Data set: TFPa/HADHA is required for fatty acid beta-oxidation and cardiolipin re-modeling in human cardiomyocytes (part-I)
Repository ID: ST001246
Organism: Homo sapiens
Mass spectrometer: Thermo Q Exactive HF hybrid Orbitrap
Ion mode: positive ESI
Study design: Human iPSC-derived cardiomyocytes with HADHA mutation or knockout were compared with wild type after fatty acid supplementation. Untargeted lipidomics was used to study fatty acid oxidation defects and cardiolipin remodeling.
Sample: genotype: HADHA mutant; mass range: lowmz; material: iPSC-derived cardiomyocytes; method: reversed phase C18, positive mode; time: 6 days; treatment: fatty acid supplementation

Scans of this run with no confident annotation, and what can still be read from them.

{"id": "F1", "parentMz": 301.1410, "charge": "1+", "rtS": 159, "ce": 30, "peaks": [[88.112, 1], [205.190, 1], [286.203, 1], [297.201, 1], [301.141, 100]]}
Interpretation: Ion formula C16H22NaO4+; adduct and structure open. Another ion of the same compound would help confirm this.

{"id": "F2", "parentMz": 129.1022, "rtS": 160, "ce": 30, "peaks": [[82.796, 4], [96.456, 4], [111.092, 19, "C6H11N2+ loss of H2O"], [129.102, 100, "precursor"]]}
Interpretation: Ion C6H13N2O+, likely [M+H]+ of C6H12N2O; structure open. A better scan would help confirm this. (p = 0.77).
Ranked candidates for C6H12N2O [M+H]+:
N-(3,4,5,6-tetrahydro-2H-azepin-7-yl)hydroxylamine, ONC1=NCCCCC1: 20%
N-(4-methyl-2,3,4,5-tetrahydropyridin-6-yl)hydroxylamine, CC1CCN=C(NO)C1: 3%
none of these: 77%

{"id": "F3", "parentMz": 296.2949, "charge": "1+", "rtS": 163, "ce": 30, "peaks": [[71.085, 4, "C5H11+"], [80.948, 3], [81.070, 3, "C6H9+"], [82.945, 4], [83.085, 6, "C6H11+"], [97.101, 5, "C7H13+"], [100.076, 5, "C5H10NO+"], [107.101, 3], [111.117, 2, "C8H15+"], [114.091, 10, "C6H12NO+"], [128.107, 9, "C7H14NO+"], [142.122, 4, "C8H16NO+"], [207.797, 2], [218.981, 4], [296.295, 100, "precursor"]]}
Interpretation: Ion formula C19H38NO+; adduct and structure open. (p = 0.99)
